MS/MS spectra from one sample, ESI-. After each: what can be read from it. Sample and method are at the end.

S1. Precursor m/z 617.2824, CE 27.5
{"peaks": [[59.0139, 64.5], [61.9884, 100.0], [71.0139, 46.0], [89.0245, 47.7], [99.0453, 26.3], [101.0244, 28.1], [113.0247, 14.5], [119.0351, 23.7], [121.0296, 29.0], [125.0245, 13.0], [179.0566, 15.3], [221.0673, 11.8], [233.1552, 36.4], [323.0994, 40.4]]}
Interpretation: Low-mass fragments fit 125.0245 C6H5O3-, 119.0351 C4H7O4-, 113.0247 C5H5O3-, 101.0244 C4H5O3-, 99.0453 C5H7O2-, 89.0245 C3H5O3-, 71.0139 C3H3O2-, 59.0139 C2H3O2-. Possible markers: 89.0245 (lactate). Tentative formulas, best first: C30H41N4O10- 0.21. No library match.

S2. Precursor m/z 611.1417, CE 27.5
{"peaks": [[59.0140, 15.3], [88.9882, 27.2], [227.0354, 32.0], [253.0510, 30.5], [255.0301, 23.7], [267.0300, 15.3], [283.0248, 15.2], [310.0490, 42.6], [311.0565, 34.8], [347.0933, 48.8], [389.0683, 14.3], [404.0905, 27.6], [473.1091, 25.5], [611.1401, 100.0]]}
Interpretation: Tentative formulas, best first: C30H27O14- 0.50. If right, neutral C30H28O14, [M-H]-. Under C30H27O14-: main product ions: 473.1091 C23H21O11-, 389.0683 C22H13O7-, 347.0933 C21H15O5-, 311.0565 C17H11O6-, 253.0510 C15H9O4-, 227.0354 C13H7O4-, 88.9882 C2HO4-, 59.0140 C2H3O2-. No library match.

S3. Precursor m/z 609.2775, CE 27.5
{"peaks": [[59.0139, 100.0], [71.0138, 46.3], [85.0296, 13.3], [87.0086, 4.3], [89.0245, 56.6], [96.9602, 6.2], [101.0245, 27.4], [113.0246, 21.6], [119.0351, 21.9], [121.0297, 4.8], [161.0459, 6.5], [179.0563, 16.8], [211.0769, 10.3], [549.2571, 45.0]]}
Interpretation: Likely formula C25H42O13 ([M+CH3COO]-, ion C27H45O15-). Confidence 0.80.
Peak formulas, by exact mass: m/z 549.2571 C25H41O13- (loss of C2H4O2); m/z 211.0769 C14H11O2-; m/z 179.0563 C6H11O6-; m/z 161.0459 C6H9O5-; m/z 121.0297 C7H5O2-; m/z 119.0351 C4H7O4-; m/z 113.0246 C5H5O3-; m/z 101.0245 C4H5O3-; m/z 89.0245 C3H5O3-; m/z 87.0086 C3H3O3-; m/z 85.0296 C4H5O2-; m/z 71.0138 C3H3O2-; m/z 59.0139 C2H3O2-

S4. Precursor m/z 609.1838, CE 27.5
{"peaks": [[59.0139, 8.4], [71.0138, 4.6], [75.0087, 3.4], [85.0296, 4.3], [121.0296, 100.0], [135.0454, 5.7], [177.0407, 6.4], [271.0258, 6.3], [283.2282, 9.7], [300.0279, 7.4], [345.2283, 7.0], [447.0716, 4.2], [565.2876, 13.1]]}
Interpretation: Ion formula probably C28H33O15-. Confidence 0.59.
Peak formulas, by exact mass: m/z 177.0407 C6H9O6-; m/z 135.0454 C8H7O2-; m/z 121.0296 C7H5O2-; m/z 85.0296 C4H5O2-; m/z 71.0138 C3H3O2-; m/z 59.0139 C2H3O2-

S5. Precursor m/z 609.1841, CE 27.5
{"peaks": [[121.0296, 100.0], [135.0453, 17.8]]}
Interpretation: Ion formula probably C28H33O15-. Confidence 0.61.
Peak formulas, by exact mass: m/z 135.0453 C8H7O2-; m/z 121.0296 C7H5O2-

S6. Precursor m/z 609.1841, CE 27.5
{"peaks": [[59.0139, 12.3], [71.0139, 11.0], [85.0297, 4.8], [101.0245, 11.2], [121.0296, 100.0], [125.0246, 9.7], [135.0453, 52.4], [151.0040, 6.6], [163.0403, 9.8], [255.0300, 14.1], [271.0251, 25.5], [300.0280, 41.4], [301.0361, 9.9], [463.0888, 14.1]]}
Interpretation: Ion formula probably C28H33O15-. Confidence 0.63.
Peak formulas, by exact mass: m/z 463.0888 C21H19O12- (loss of C7H14O3); m/z 301.0361 C15H9O7-; m/z 300.0280 C15H8O7-•; m/z 163.0403 C9H7O3-; m/z 135.0453 C8H7O2-; m/z 125.0246 C6H5O3-; m/z 121.0296 C7H5O2-; m/z 101.0245 C4H5O3-; m/z 85.0297 C4H5O2-; m/z 71.0139 C3H3O2-; m/z 59.0139 C2H3O2-

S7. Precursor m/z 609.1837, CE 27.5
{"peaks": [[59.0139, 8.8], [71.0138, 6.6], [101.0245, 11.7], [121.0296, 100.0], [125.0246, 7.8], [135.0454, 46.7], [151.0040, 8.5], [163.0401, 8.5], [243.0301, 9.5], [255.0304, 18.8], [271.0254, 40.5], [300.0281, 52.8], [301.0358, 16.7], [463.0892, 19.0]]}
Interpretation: Ion formula probably C28H33O15-. Confidence 0.63.
Peak formulas, by exact mass: m/z 463.0892 C21H19O12- (loss of C7H14O3); m/z 301.0358 C15H9O7-; m/z 300.0281 C15H8O7-•; m/z 243.0301 C13H7O5-; m/z 163.0401 C9H7O3-; m/z 135.0454 C8H7O2-; m/z 125.0246 C6H5O3-; m/z 121.0296 C7H5O2-; m/z 101.0245 C4H5O3-; m/z 71.0138 C3H3O2-; m/z 59.0139 C2H3O2-

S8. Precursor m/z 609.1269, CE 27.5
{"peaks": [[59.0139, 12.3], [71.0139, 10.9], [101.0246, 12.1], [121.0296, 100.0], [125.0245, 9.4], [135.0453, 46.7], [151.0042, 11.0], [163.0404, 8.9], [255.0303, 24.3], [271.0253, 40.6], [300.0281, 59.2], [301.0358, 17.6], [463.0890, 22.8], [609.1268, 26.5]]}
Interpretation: Likely formula C30H26O14 ([M-H]-, ion C30H25O14-). Confidence 0.88.
Peak formulas, by exact mass: m/z 609.1268 C30H25O14- precursor; m/z 463.0890 C21H19O12- (loss of C9H6O2); m/z 301.0358 C15H9O7-; m/z 300.0281 C15H8O7-•; m/z 163.0404 C9H7O3-; m/z 135.0453 C8H7O2-; m/z 125.0245 C6H5O3-; m/z 121.0296 C7H5O2-; m/z 101.0246 C4H5O3-; m/z 71.0139 C3H3O2-; m/z 59.0139 C2H3O2-

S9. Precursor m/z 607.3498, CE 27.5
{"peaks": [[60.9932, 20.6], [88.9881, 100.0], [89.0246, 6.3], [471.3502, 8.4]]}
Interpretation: Tentative formulas, best first: C33H51O10- 0.51; C34H47N4O6- 0.10. Under C33H51O10-: fragment formulas: 471.3502 C30H47O4-, 89.0246 C3H5O3-, 88.9881 C2HO4-, 60.9932 CHO3-. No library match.

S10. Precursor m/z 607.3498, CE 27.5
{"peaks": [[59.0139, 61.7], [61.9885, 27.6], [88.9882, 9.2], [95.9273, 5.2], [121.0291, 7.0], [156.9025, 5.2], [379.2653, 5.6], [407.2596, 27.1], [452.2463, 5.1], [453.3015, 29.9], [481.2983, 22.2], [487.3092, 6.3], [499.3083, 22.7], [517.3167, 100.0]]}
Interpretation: Low-mass fragments fit 59.0139 C2H3O2-. Tentative formulas, best first: C34H47N4O6- 0.17. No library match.

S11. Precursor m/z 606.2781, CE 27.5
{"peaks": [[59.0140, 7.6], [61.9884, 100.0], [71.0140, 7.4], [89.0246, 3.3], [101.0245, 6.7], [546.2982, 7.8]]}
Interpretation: Low-mass fragments fit 101.0245 C4H5O3-, 71.0140 C3H3O2-, 59.0140 C2H3O2-. Formula: undetermined. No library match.

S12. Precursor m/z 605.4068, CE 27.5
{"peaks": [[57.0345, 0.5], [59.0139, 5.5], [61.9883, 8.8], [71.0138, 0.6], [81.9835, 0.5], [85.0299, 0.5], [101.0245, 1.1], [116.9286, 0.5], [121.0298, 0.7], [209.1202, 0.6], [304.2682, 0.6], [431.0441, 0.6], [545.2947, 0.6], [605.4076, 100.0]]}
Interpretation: Low-mass fragments fit 101.0245 C4H5O3-, 85.0299 C4H5O2-, 71.0138 C3H3O2-, 59.0139 C2H3O2-, 57.0345 C3H5O-. Formula: undetermined. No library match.

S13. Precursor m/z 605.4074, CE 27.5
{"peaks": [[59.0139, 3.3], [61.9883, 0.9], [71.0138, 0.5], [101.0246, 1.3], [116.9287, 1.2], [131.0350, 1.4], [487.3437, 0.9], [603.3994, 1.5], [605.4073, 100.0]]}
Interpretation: Ion formula probably C35H57O8-. Confidence 0.74.
Peak formulas, by exact mass: m/z 605.4073 C35H57O8- precursor; m/z 487.3437 C30H47O5- (loss of C5H10O3); m/z 131.0350 C5H7O4-; m/z 101.0246 C4H5O3-; m/z 71.0138 C3H3O2-; m/z 59.0139 C2H3O2-

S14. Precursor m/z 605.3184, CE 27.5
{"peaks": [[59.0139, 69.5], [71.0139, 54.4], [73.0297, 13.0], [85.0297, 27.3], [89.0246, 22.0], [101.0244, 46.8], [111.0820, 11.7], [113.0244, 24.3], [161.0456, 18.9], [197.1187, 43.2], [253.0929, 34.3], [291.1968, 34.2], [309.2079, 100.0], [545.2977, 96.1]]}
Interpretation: Likely formula C27H46O11 ([M+CH3COO]-, ion C29H49O13-). Confidence 0.74.
Peak formulas, by exact mass: m/z 545.2977 C27H45O11- (loss of C2H4O2); m/z 309.2079 C18H29O4-; m/z 291.1968 C18H27O3-; m/z 253.0929 C9H17O8-; m/z 197.1187 C11H17O3-; m/z 161.0456 C6H9O5-; m/z 113.0244 C5H5O3-; m/z 111.0820 C7H11O-; m/z 101.0244 C4H5O3-; m/z 89.0246 C3H5O3-; m/z 85.0297 C4H5O2-; m/z 73.0297 C3H5O2-; m/z 71.0139 C3H3O2-; m/z 59.0139 C2H3O2-

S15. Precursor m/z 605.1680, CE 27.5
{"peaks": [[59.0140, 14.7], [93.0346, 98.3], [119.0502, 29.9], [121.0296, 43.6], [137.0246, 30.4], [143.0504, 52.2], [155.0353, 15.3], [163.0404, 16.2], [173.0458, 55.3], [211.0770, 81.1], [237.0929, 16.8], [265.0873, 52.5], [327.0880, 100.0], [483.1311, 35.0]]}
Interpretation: Tentative formulas, best first: C20H33N2O19- 0.64; C32H29O12- 0.16. Under C20H33N2O19-: assigned ions: 483.1311 C13H27N2O17-, 327.0880 C18H15O6-, 265.0873 C17H13O3-, 237.0929 C16H13O2-, 211.0770 C14H11O2-, 173.0458 C7H9O5-, 163.0404 C9H7O3-, 155.0353 C7H7O4-, 143.0504 C10H7O-, 137.0246 C7H5O3-, 121.0296 C7H5O2-, 119.0502 C8H7O-, 93.0346 C6H5O-, 59.0140 C2H3O2-. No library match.

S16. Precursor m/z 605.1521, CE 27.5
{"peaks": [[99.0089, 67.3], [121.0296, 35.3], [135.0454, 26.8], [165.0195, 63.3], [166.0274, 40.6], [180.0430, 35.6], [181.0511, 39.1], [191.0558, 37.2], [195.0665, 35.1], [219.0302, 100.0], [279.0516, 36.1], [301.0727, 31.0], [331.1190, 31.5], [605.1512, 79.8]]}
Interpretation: Ion formula probably C28H29O15-. Confidence 0.60.
Peak formulas, by exact mass: m/z 605.1512 C28H29O15- precursor; m/z 331.1190 C18H19O6-; m/z 301.0727 C16H13O6-; m/z 279.0516 C13H11O7-; m/z 219.0302 C11H7O5-; m/z 195.0665 C10H11O4-; m/z 191.0558 C7H11O6-; m/z 181.0511 C9H9O4-; m/z 180.0430 C9H8O4-•; m/z 166.0274 C8H6O4-•; m/z 165.0195 C8H5O4-; m/z 135.0454 C8H7O2-; m/z 121.0296 C7H5O2-; m/z 99.0089 C4H3O3-

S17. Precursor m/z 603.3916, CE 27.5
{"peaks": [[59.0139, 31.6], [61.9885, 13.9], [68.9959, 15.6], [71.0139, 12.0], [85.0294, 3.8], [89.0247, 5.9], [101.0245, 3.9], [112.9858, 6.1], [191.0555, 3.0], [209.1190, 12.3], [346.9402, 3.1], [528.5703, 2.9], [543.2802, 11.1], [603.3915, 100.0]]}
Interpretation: Low-mass fragments fit 101.0245 C4H5O3-, 89.0247 C3H5O3-, 85.0294 C4H5O2-, 71.0139 C3H3O2-, 59.0139 C2H3O2-. Possible markers: 89.0247 (lactate). Formula: undetermined. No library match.

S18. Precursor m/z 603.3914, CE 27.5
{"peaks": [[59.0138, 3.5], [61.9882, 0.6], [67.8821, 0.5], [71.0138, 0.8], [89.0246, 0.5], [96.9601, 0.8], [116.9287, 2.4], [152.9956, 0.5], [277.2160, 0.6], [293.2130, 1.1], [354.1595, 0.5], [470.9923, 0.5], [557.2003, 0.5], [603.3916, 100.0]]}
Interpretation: Low-mass fragments fit 89.0246 C3H5O3-, 71.0138 C3H3O2-, 59.0138 C2H3O2-. Formula: undetermined. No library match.

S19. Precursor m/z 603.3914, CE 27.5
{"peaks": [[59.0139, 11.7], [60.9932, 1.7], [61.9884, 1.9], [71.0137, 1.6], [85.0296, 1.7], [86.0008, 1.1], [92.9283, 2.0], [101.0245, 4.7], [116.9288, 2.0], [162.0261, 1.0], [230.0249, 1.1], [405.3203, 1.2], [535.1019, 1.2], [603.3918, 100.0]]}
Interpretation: Low-mass fragments fit 101.0245 C4H5O3-, 85.0296 C4H5O2-, 71.0137 C3H3O2-, 59.0139 C2H3O2-. Formula: undetermined. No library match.

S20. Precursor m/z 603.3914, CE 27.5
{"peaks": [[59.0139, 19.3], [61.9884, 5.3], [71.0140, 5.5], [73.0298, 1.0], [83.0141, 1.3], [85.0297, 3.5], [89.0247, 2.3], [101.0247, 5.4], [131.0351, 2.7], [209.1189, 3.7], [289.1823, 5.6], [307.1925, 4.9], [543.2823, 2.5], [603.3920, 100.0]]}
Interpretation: Low-mass fragments fit 131.0351 C5H7O4-, 101.0247 C4H5O3-, 89.0247 C3H5O3-, 85.0297 C4H5O2-, 83.0141 C4H3O2-, 73.0298 C3H5O2-, 71.0140 C3H3O2-, 59.0139 C2H3O2-. Tentative formulas, best first: C36H51N4O4- 0.17. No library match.

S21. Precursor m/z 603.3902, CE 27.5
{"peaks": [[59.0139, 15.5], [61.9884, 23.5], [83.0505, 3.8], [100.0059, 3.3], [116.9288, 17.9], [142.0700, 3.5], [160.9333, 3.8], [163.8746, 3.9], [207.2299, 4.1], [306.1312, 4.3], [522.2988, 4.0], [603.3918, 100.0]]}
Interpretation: Low-mass fragments fit 83.0505 C5H7O-, 59.0139 C2H3O2-. Formula: undetermined. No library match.

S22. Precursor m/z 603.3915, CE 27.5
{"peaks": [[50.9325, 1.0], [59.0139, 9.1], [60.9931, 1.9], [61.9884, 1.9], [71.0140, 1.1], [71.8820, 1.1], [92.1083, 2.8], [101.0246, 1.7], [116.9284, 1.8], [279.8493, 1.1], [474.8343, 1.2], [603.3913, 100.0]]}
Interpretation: Low-mass fragments fit 101.0246 C4H5O3-, 71.0140 C3H3O2-, 59.0139 C2H3O2-. Formula: undetermined. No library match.

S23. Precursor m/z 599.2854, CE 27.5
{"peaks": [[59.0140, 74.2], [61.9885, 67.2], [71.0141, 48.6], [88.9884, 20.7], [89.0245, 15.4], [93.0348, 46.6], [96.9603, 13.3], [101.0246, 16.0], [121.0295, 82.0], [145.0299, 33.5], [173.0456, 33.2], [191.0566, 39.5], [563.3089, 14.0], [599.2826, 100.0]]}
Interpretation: Losses from the precursor: HCl to 563.3089. Low-mass fragments fit 101.0246 C4H5O3-, 93.0348 C6H5O-, 89.0245 C3H5O3-, 71.0141 C3H3O2-, 59.0140 C2H3O2-. Possible markers: 93.0348 (phenolate), 89.0245 (lactate). Tentative formulas, best first: C28H44ClN4O8- 0.10. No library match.

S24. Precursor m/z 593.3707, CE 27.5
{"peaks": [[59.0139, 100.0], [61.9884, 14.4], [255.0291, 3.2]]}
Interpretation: Low-mass fragments fit 59.0139 C2H3O2-. Tentative formulas, best first: C34H49N4O5- 0.08. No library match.

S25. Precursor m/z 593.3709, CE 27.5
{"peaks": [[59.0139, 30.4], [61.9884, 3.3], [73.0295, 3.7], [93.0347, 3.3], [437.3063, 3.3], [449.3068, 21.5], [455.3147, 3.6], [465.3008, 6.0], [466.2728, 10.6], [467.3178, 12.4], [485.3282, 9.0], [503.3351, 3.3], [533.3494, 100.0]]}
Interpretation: Losses from the precursor: C2H4O2 to 533.3494. Low-mass fragments fit 59.0139 C2H3O2-. Tentative formulas, best first: C34H49N4O5- 0.14. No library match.

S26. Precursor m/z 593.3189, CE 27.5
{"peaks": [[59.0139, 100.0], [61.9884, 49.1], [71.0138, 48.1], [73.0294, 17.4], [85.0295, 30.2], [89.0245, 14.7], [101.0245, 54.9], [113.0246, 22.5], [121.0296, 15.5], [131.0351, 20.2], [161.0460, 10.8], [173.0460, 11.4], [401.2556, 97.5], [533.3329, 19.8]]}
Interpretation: Ion formula probably C28H49O13-. Confidence 0.78.
Peak formulas, by exact mass: m/z 401.2556 C21H37O7- (loss of C7H12O6); m/z 173.0460 C7H9O5-; m/z 161.0460 C6H9O5-; m/z 131.0351 C5H7O4-; m/z 121.0296 C7H5O2-; m/z 113.0246 C5H5O3-; m/z 101.0245 C4H5O3-; m/z 89.0245 C3H5O3-; m/z 85.0295 C4H5O2-; m/z 73.0294 C3H5O2-; m/z 71.0138 C3H3O2-; m/z 59.0139 C2H3O2-

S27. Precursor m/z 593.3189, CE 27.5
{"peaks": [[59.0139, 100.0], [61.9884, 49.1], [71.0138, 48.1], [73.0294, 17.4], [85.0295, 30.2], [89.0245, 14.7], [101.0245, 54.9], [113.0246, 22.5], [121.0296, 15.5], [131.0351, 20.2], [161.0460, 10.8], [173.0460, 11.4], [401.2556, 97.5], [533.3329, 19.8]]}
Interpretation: Ion formula probably C28H49O13-. Confidence 0.78.
Peak formulas, by exact mass: m/z 401.2556 C21H37O7- (loss of C7H12O6); m/z 173.0460 C7H9O5-; m/z 161.0460 C6H9O5-; m/z 131.0351 C5H7O4-; m/z 121.0296 C7H5O2-; m/z 113.0246 C5H5O3-; m/z 101.0245 C4H5O3-; m/z 89.0245 C3H5O3-; m/z 85.0295 C4H5O2-; m/z 73.0294 C3H5O2-; m/z 71.0138 C3H3O2-; m/z 59.0139 C2H3O2-

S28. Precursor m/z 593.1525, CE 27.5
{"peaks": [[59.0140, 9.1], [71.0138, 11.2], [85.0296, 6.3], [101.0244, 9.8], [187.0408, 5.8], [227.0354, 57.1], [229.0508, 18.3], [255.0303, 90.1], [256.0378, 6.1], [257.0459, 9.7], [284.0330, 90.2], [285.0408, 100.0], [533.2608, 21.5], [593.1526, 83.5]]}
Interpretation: [M-H]- of C27H30O15; a weak lead is kaempferol-3-O-rutinoside, CC1OC(OCC2OC(Oc3c(-c4ccc(O)cc4)oc4cc(O)cc(O)c4c3=O)C(O)C(O)C2O)C(O)C(O)C1O or something close to it. Class: Flavonoids. Confidence 0.66.
Peak formulas, by exact mass: m/z 593.1526 C27H29O15- precursor; m/z 285.0408 C15H9O6-; m/z 284.0330 C15H8O6-•; m/z 257.0459 C14H9O5-; m/z 229.0508 C13H9O4-; m/z 227.0354 C13H7O4-; m/z 187.0408 C11H7O3-; m/z 101.0244 C4H5O3-; m/z 85.0296 C4H5O2-; m/z 71.0138 C3H3O2-; m/z 59.0140 C2H3O2-
Ranked candidates for C27H30O15 [M-H]-: kaempferol-3-O-rutinoside, CC1OC(OCC2OC(Oc3c(-c4ccc(O)cc4)oc4cc(O)cc(O)c4c3=O)C(O)C(O)C2O)C(O)C(O)C1O (66%); Kaempferol-3-O-glucoside-3''-rhamnoside, CC1OC(OC2C(O)C(CO)OC(Oc3c(-c4ccc(O)cc4)oc4cc(O)cc(O)c4c3=O)C2O)C(O)C(O)C1O (3%); Kaempferol-7-O-neohesperidoside, CC1OC(OC2C(Oc3c(-c4ccc(O)cc4)oc4cc(O)cc(O)c4c3=O)OC(CO)C(O)C2O)C(O)C(O)C1O (3%); not listed (28%)

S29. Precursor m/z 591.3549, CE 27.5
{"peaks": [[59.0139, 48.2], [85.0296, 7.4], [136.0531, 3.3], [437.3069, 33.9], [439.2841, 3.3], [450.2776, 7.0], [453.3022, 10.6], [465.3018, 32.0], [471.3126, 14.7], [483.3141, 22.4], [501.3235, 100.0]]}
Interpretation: Low-mass fragments fit 85.0296 C4H5O2-, 59.0139 C2H3O2-. Tentative formulas, best first: C34H47N4O5- 0.21. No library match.

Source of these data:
Organism listed for the study: Prunus persica
Acquired on: Q Exactive
Dataset: Reference metabolome of Prunus persica, several tissues, redundant spectra removed
